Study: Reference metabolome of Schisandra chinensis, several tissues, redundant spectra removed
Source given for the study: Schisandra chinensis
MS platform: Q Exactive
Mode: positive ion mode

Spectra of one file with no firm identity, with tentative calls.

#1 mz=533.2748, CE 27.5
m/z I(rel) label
69.034 19 C4H5O+
81.071 20 C6H9+
93.070 17 C7H9+
95.086 14 C7H11+
105.070 16 C8H9+
109.065 17 C7H9O+
119.086 16 C9H11+
137.060 18 C8H9O2+
143.086 20 C11H11+
145.101 13 C11H13+
155.085 13 C12H11+
157.101 15 C12H13+
169.101 14 C13H13+
171.117 21 C13H15+
295.205 20 C21H27O+
335.095 14
371.222 38 C23H31O4+
421.239 28 C27H33O4+
439.249 57 C27H35O5+
455.246 13
473.253 100 C27H37O7+
497.254 16 C29H37O7+
Call: Likely formula C29H40O9 ([M+H]+, ion C29H41O9+).

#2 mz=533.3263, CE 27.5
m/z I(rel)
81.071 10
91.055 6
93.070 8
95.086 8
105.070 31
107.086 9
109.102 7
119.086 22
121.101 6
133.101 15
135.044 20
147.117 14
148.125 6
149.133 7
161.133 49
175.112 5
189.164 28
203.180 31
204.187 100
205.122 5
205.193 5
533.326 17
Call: Tentative formulas, best first: C34H45O5+, score 0.83; C26H49N2O7S+, score 0.16. Under C34H45O5+: main product ions: 205.122 C13H17O2+, 203.180 C15H23+, 189.164 C14H21+, 175.112 C12H15O+, 161.133 C12H17+, 149.133 C11H17+, 147.117 C11H15+, 135.044 C8H7O2+, 133.101 C10H13+, 121.101 C9H13+, 119.086 C9H11+, 109.102 C8H13+, 107.086 C8H11+, 105.070 C8H9+, 95.086 C7H11+, 93.070 C7H9+, 91.055 C7H7+, 81.071 C6H9+.

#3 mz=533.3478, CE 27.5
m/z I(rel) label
55.055 2
69.071 2
89.039 4 C7H5+
95.086 2
117.034 14 C8H5O+
145.028 39 C9H5O2+
149.060 5 C9H9O2+
177.055 100 C10H9O3+
178.058 3
533.344 2 C31H49O7+ (precursor)
Call: [M+H]+ of C31H48O7; a weak lead is CCCCCCCCC=CCCCCCCCC(=O)OC(CO)COC(=O)C=Cc1ccc(O)c(OC)c1 or something close to it.
Ranked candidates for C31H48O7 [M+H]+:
- 0.13 CCCCCCCCC=CCCCCCCCC(=O)OC(CO)COC(=O)C=Cc1ccc(O)c(OC)c1
- 0.12 CCCCCCCCC=CCCCCCCCC(=O)OCC(O)COC(=O)C=Cc1ccc(O)c(OC)c1
- 0.75 none of these

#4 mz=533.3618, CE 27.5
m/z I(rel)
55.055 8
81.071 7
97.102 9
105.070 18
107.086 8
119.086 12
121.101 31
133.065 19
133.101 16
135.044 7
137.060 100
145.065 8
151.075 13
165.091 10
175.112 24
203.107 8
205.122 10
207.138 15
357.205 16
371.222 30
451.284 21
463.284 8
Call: Tentative formulas, best first: C27H53N2O6S+, score 0.66; C35H49O4+, score 0.33. Under C27H53N2O6S+: assigned ions: 463.284 C22H43N2O6S+, 451.284 C21H43N2O6S+, 371.222 C15H35N2O6S+, 357.205 C14H33N2O6S+, 207.138 C13H19O2+, 205.122 C13H17O2+, 203.107 C13H15O2+, 175.112 C12H15O+, 165.091 C10H13O2+, 151.075 C9H11O2+, 145.065 C10H9O+, 137.060 C8H9O2+, 135.044 C8H7O2+, 133.101 C10H13+, 133.065 C9H9O+, 121.101 C9H13+, 119.086 C9H11+, 107.086 C8H11+, 105.070 C8H9+, 97.102 C7H13+, 81.071 C6H9+, 55.055 C4H7+.

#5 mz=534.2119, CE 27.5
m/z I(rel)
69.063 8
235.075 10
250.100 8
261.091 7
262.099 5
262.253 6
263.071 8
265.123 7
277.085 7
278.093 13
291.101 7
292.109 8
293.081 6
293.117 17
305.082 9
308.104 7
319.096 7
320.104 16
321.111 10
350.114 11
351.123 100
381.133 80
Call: Tentative formulas, best first: C22H36N3O10S+, score 0.10.

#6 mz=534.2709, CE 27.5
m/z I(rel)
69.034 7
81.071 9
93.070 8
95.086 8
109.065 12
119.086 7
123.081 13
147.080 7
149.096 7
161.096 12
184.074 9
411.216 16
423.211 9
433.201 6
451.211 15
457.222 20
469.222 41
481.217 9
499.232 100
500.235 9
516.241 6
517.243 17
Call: Small ions: 149.096 C10H13O+, 123.081 C8H11O+, 119.086 C9H11+, 109.065 C7H9O+, 95.086 C7H11+, 93.070 C7H9+. Tentative formulas, best first: C28H40NO9+, score 0.37.

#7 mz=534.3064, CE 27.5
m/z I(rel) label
81.071 7 C6H9+
105.070 7 C8H9+
109.065 19 C7H9O+
119.086 8 C9H11+
123.081 7 C8H11O+
131.086 7 C10H11+
137.060 8 C8H9O2+
143.086 10 C11H11+
147.080 9 C10H11O+
157.101 9 C12H13+
161.096 11 C11H13O+
207.101 11 C12H15O3+
253.159 29 C18H21O+
254.165 7
355.227 9 C23H31O3+
409.237 100 C26H33O4+
410.241 10
421.237 7 C27H33O4+
439.248 13 C27H35O5+
463.249 9 C29H35O5+
469.261 7
481.261 21 C29H37O6+
Call: Best ion formula, uncertain: C29H44NO8+.
Ranked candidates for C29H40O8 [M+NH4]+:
- 0.20 Micrandilactone B, CC1=CC(C(O)C(C)C2CC3OC34C3CCC5C(C)(C)OC6CC(=O)OC65CC3(O)CCC24C)OC1=O
- 0.80 none of these

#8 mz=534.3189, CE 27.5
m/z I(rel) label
60.082 7 C3H10N+
71.074 4
86.097 32 C5H12N+
98.985 4
104.107 4
125.000 22 C2H6O4P+
184.073 100 C5H15NO4P+
516.307 2
Call: Probably PC 18:2, C26H48NO8P, as [M+H]+.
